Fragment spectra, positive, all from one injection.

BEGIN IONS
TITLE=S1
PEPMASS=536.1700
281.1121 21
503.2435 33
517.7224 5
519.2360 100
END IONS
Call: Reads as siloxane background ion. A better scan would help confirm this. It comes off at 82.7 min.

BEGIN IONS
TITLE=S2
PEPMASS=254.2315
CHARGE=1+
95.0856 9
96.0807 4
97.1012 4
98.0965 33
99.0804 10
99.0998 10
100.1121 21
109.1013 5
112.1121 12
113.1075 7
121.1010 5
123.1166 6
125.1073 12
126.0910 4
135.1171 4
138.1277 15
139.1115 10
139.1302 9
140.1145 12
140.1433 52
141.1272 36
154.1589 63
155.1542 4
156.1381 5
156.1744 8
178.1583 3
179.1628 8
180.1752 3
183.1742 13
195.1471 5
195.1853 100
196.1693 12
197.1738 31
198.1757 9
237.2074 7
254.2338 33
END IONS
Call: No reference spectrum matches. No formula scored well. It comes off at 82.8 min.

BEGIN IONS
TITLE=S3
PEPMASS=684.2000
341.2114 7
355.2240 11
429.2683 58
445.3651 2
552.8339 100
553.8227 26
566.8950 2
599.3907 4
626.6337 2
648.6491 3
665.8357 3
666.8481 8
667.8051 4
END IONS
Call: Reads as siloxane background ion. A better scan would help confirm this. It comes off at 82.8 min.

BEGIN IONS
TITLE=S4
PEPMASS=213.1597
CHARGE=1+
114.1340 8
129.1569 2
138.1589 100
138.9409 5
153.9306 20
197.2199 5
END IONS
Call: The ion is C11H21N2O2+. A better scan would help confirm this. Some main peaks are unassigned, so the spectrum may be mixed. It comes off at 82.8 min.

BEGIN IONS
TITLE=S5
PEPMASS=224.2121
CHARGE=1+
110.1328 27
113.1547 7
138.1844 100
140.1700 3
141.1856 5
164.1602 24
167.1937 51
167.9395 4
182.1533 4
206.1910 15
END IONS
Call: The ion is C13H26N3+. A better scan would help confirm this. Some main peaks are unassigned, so the spectrum may be mixed. It comes off at 82.9 min.

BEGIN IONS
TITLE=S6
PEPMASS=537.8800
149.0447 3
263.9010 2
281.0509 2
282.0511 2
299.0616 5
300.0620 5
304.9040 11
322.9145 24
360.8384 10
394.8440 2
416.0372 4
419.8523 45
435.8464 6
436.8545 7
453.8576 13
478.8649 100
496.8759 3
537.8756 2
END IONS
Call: Reads as inorganic or metal-containing ion. It comes off at 82.9 min.

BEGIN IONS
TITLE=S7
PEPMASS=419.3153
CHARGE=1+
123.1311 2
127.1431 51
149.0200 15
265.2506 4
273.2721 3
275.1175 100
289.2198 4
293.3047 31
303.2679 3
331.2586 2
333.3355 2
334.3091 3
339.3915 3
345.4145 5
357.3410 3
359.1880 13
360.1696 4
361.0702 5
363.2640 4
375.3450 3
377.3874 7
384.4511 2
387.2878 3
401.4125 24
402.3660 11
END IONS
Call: Ion formula probably C26H43O4+. Some main peaks are unassigned, so the spectrum may be mixed. It comes off at 82.9 min.

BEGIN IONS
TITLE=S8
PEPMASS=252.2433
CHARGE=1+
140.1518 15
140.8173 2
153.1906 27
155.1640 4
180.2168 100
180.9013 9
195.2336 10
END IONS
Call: The ion is C15H30N3+. A better scan would help confirm this. Some main peaks are unassigned, so the spectrum may be mixed. It comes off at 83.0 min.

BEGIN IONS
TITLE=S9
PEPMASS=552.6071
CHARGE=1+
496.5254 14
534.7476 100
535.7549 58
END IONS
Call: Ion formula probably C37H78NO+. It comes off at 83.0 min.

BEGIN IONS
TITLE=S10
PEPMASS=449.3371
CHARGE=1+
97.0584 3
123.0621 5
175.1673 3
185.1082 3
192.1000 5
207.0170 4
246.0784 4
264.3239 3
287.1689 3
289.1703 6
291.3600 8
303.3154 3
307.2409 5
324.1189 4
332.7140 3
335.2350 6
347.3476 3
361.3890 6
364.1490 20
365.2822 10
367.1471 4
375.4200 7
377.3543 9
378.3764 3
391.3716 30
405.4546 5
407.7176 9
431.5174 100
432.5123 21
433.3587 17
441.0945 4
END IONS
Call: Ion formula probably C26H45N2O4+. A better scan would help confirm this. It comes off at 83.0 min.

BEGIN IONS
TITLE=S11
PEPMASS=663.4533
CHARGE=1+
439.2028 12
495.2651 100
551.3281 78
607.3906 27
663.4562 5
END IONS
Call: [M+H]+ of C42H63O4P, probably Tris(2,4-di-tert-butylphenyl)phosphate, CC(C)(C)c1ccc(OP(=O)(Oc2ccc(C(C)(C)C)cc2C(C)(C)C)Oc2ccc(C(C)(C)C)cc2C(C)(C)C)c(C(C)(C)C)c1. It comes off at 83.0 min.
Annotated peaks: 439.2028 = C26H32O4P+ | 495.2651 = C30H40O4P+ | 551.3281 = C34H48O4P+ | 607.3906 = C38H56O4P+ (C4H8 lost) | 663.4562 = C42H64O4P+ precursor
Candidates for C42H63O4P [M+H]+, with the chance of each: Tris(2,4-di-tert-butylphenyl)phosphate, CC(C)(C)c1ccc(OP(=O)(Oc2ccc(C(C)(C)C)cc2C(C)(C)C)Oc2ccc(C(C)(C)C)cc2C(C)(C)C)c(C(C)(C)C)c1 0.80 | tris(3,5-ditert-butylphenyl) phosphate, CC(C)(C)c1cc(OP(=O)(Oc2cc(C(C)(C)C)cc(C(C)(C)C)c2)Oc2cc(C(C)(C)C)cc(C(C)(C)C)c2)cc(C(C)(C)C)c1 0.04 | something else 0.16

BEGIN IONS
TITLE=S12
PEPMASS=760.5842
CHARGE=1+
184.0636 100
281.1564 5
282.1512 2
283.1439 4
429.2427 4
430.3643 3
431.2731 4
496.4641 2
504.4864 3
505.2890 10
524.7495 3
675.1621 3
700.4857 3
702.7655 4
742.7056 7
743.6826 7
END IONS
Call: Ion formula probably C42H83NO8P+. A better scan would help confirm this. It comes off at 83.1 min.

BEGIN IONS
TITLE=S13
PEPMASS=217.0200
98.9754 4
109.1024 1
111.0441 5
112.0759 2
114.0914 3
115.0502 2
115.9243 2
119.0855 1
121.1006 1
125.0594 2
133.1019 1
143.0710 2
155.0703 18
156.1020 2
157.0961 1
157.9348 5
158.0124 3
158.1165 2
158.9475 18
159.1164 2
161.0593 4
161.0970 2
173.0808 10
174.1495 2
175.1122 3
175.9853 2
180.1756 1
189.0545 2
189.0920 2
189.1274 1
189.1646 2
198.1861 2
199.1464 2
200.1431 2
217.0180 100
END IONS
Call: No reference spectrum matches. No formula scored well. It comes off at 83.2 min.

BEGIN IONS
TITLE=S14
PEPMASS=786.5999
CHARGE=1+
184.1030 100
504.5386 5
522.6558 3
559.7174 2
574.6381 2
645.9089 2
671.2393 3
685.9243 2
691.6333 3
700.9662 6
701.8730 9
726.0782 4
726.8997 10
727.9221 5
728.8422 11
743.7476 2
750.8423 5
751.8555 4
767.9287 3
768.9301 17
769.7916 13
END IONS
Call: Ion formula probably C44H85NO8P+. It comes off at 83.3 min.

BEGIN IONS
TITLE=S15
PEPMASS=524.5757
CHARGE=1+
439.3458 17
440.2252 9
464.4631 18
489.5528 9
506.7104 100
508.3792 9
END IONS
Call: Ion formula probably C35H74NO+. It comes off at 83.3 min.

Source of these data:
Source: Homo sapiens
Instrument: LTQ Orbitrap Velos
Study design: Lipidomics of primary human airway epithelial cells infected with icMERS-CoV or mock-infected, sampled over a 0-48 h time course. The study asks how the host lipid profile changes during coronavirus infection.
Material: primary human airway epithelial cells
Method: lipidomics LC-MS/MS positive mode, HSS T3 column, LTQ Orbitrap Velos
Time: 0 h
Treatment: icMERS-CoV infection
Study: Primary human airway epithelial cells lipidome response to an icMERS coronavirus MHAE003
Tags: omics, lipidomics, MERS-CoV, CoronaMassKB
